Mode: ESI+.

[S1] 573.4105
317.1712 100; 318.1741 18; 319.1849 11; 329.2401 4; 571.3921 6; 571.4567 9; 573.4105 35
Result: Ion C33H58NaO6+, likely [M+Na]+ of C33H58O6; structure open. Estimated probability 0.75. RT = 610 s.
Fragment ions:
- 317.1712 C17H26NaO4+
- 573.4105 C33H58NaO6+ precursor

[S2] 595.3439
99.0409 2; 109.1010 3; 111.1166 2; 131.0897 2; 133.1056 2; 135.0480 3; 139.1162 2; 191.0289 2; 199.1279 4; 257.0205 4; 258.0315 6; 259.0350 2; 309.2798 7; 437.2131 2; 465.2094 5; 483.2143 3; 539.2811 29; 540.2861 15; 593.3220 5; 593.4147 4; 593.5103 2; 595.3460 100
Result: Mass differences fit C4H8 to 539.2811. By mass alone: 111.1166 C8H15+, 109.1010 C8H13+. No confident formula. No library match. RT = 559 s

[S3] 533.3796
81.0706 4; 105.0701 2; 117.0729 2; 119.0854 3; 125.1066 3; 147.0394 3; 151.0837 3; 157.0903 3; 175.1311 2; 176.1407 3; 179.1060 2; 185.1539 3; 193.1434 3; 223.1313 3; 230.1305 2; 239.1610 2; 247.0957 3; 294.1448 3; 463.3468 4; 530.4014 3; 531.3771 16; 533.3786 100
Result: Best ion formula, uncertain: C30H54NaO6+. A better scan would help confirm this. RT = 599 s

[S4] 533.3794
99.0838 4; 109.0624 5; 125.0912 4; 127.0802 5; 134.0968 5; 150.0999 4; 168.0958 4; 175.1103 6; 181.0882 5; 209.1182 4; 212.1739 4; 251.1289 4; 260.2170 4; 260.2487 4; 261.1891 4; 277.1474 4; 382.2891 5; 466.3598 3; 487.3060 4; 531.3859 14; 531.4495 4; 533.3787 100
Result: Best ion formula, uncertain: C30H54NaO6+. A better scan would help confirm this. RT = 598 s

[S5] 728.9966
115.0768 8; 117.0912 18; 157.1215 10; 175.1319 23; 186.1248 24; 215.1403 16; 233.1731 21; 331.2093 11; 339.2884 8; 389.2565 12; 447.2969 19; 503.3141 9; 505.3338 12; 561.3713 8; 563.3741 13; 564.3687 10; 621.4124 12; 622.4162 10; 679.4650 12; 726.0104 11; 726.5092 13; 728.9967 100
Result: By mass alone: 117.0912 C6H13O2+. No confident formula. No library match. RT = 557 s

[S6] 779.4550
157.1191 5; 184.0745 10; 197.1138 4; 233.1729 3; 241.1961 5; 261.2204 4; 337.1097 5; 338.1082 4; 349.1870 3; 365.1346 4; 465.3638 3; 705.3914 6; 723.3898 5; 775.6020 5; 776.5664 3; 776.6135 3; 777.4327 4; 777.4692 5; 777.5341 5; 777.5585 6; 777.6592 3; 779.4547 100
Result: No confident formula. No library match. RT = 599 s

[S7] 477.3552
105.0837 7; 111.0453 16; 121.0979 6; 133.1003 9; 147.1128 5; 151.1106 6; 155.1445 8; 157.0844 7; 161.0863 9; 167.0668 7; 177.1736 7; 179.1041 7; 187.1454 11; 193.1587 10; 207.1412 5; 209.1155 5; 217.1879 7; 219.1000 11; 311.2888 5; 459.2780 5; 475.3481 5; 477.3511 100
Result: By mass alone: 133.1003 C10H13+. No confident formula. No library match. RT = 602 s

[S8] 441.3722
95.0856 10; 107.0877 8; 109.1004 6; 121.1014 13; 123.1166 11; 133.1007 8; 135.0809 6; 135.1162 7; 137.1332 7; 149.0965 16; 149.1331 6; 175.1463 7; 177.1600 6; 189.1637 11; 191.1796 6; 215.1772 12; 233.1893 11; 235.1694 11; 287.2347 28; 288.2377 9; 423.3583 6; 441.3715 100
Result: [M+H]+ of C30H48O2, probably 11-oxo-alpha-amyrin, CC1CCC2(C)CCC3(C)C(=CC(=O)C4C5(C)CCC(O)C(C)(C)C5CCC43C)C2C1C. Estimated probability 0.71. RT = 568 s.
Fragment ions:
- 95.0856 C7H11+
- 109.1004 C8H13+
- 121.1014 C9H13+
- 123.1166 C9H15+
- 133.1007 C10H13+
- 135.0809 C9H11O+
- 135.1162 C10H15+
- 149.0965 C10H13O+
- 189.1637 C14H21+
- 191.1796 C14H23+
- 233.1893 C16H25O+
- 235.1694 C15H23O2+
- 287.2347 C20H31O+ loss of C10H18O
- 441.3715 C30H49O2+ precursor
Possible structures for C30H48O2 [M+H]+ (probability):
- 0.71 11-oxo-alpha-amyrin, CC1CCC2(C)CCC3(C)C(=CC(=O)C4C5(C)CCC(O)C(C)(C)C5CCC43C)C2C1C
- 0.16 11-oxo-beta-amyrin, CC1(C)CCC2(C)CCC3(C)C(=CC(=O)C4C5(C)CCC(O)C(C)(C)C5CCC43C)C2C1
- 0.13 something else

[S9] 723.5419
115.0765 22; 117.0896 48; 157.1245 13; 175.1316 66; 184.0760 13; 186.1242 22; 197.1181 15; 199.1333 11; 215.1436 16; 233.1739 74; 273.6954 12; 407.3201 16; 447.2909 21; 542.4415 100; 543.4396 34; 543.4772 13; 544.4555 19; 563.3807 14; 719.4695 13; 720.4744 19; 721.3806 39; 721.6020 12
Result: Mass differences fit C6H12O6 to 543.4772. No confident formula. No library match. RT = 553 s

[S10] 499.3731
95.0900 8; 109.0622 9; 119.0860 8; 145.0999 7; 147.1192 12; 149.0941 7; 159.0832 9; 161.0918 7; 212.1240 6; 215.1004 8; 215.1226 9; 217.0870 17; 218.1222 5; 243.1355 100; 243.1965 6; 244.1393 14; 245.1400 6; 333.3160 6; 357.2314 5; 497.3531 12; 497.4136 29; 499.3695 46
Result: Best ion formula, uncertain: C30H52NaO4+. Estimated probability 0.51. RT = 617 s.
Fragment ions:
- 109.0622 C5H10NaO+
- 119.0860 C9H11+
- 145.0999 C11H13+
- 149.0941 C8H14NaO+
- 243.1355 C14H20NaO2+
- 499.3695 C30H52NaO4+ precursor
Possible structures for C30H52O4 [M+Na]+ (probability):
- 0.07 CCC=CCC=CCC=CCCCCCC(=O)OC(CCCCCC)CCCCCCC(=O)O
- 0.04 3-[(10Z,13Z,16Z)-docosa-10,13,16-trienoyl]oxyoctanoic acid, CCCCCC=CCC=CCC=CCCCCCCCCC(=O)OC(CCCCC)CC(=O)O
- 0.04 3-[(6Z,9Z,12Z)-octadeca-6,9,12-trienoyl]oxydodecanoic acid, CCCCCC=CCC=CCC=CCCCCC(=O)OC(CCCCCCCCC)CC(=O)O
- 0.85 something else

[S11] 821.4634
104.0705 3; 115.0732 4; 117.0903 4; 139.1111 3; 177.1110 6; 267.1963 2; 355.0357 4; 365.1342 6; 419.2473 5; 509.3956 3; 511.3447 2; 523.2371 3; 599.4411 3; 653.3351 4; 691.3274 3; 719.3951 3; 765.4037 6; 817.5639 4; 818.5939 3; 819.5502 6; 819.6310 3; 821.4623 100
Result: Best ion formula, uncertain: C42H70NaO14+. A better scan would help confirm this. Estimated probability 0.79. RT = 606 s.
Fragment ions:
- 117.0903 C6H13O2+
- 139.1111 C9H15O+
- 177.1110 C8H17O4+
- 511.3447 C25H51O10+
- 691.3274 C34H52NaO13+ loss of C8H18O
- 765.4037 C38H62NaO14+ loss of C4H8
- 821.4623 C42H70NaO14+ precursor

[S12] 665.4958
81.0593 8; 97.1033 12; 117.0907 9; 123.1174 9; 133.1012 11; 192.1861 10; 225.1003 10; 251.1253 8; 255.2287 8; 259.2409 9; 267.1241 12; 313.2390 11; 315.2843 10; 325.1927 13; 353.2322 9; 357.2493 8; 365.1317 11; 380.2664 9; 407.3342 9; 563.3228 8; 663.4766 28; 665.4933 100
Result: By mass alone: 133.1012 C10H13+, 117.0907 C6H13O2+. No confident formula. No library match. RT = 567 s

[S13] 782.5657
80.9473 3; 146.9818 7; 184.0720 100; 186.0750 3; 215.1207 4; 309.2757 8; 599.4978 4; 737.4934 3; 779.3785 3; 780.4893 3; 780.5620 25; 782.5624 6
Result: Ion C44H81NO8P+, likely [M+H]+ of C44H80NO8P; structure open. Likely class: Glycerophospholipids. Estimated probability 0.74. RT = 565 s.
Fragment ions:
- 184.0720 C5H15NO4P+
- 782.5624 C44H81NO8P+ precursor

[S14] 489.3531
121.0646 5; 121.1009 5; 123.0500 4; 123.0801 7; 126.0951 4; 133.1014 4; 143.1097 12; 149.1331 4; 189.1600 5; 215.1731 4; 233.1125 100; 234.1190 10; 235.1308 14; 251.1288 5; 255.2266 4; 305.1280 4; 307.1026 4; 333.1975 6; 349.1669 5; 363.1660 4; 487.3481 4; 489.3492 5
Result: By mass alone: 123.0801 C8H11O+, 121.1009 C9H13+. No confident formula. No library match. RT = 585 s

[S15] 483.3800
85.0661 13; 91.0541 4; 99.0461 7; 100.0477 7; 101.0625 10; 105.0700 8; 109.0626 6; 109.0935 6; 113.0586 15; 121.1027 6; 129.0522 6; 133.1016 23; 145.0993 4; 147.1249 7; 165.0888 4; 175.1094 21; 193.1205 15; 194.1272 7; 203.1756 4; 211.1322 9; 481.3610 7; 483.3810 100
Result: By mass alone: 133.1016 C10H13+, 105.0700 C8H9+, 91.0541 C7H7+. No confident formula. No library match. RT = 586 s

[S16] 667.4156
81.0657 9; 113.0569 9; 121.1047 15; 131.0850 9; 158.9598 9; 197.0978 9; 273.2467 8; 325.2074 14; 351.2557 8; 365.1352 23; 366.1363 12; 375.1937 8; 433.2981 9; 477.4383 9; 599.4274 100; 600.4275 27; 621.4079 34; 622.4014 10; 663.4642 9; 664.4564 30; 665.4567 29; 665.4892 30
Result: Best ion formula, uncertain: C38H60NaO8+. Estimated probability 0.81. RT = 591 s.
Fragment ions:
- 113.0569 C4H10NaO2+
- 131.0850 C10H11+
- 365.1352 C20H22NaO5+
- 375.1937 C23H28NaO3+
- 621.4079 C37H58NaO6+ loss of CH2O2

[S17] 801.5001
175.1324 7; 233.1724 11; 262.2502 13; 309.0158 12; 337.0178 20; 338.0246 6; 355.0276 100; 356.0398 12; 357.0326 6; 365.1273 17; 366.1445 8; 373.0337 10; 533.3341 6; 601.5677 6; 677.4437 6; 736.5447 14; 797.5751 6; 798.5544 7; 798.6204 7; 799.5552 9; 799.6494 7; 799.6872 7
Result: Best ion formula, uncertain: C42H73O14+. Another ion of the same compound would help confirm this. Estimated probability 0.68. RT = 609 s.
Fragment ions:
- 175.1324 C9H19O3+
- 337.0178 C14H9O10+
- 355.0276 C14H11O11+
- 365.1273 C11H25O13+
- 677.4437 C35H65O12+ loss of C7H8O2

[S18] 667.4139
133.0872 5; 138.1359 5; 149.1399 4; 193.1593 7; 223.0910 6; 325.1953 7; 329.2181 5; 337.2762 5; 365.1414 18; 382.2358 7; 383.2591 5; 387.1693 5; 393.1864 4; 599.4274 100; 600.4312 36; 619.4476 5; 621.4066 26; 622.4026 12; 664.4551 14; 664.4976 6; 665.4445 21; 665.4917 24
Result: Best ion formula, uncertain: C38H60NaO8+. A better scan would help confirm this. RT = 589 s

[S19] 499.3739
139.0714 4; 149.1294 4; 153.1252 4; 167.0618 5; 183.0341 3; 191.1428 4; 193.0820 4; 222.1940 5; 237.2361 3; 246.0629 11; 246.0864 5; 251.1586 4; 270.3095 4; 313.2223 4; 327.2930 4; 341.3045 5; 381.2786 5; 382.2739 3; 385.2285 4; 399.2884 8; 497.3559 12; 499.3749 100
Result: Best ion formula, uncertain: C30H52NaO4+. A better scan would help confirm this. RT = 553 s

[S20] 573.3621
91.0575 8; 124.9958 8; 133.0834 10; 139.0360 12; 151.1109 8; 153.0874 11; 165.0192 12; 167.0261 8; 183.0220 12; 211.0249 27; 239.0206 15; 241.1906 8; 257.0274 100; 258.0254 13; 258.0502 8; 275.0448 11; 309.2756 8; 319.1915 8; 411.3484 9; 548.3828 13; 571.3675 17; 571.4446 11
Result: No confident formula. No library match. RT = 560 s

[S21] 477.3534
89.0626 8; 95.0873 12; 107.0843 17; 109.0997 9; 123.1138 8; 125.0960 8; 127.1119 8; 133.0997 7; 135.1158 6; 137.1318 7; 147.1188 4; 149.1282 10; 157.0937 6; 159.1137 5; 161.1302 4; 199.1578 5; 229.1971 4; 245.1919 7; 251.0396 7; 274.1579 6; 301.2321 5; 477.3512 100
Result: By mass alone: 149.1282 C6H17N2O2+, 137.1318 C10H17+, 135.1158 C10H15+, 127.1119 C8H15O+, 125.0960 C8H13O+. No confident formula. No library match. RT = 588 s

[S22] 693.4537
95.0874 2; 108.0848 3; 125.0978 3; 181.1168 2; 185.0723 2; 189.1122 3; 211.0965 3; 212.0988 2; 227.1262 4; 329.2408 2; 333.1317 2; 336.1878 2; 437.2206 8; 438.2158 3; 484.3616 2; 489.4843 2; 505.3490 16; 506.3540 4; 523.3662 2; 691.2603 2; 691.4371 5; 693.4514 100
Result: Best ion formula, uncertain: C37H66NaO10+. Another ion of the same compound would help confirm this. RT = 575 s

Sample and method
Organism: Homo sapiens
Instrument: maXis
Study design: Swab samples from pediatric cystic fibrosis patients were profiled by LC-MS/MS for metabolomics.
Clinical group: pediatric cystic fibrosis
Method: maXis LC-MS/MS
Project: Pediatric CF samples
Accession: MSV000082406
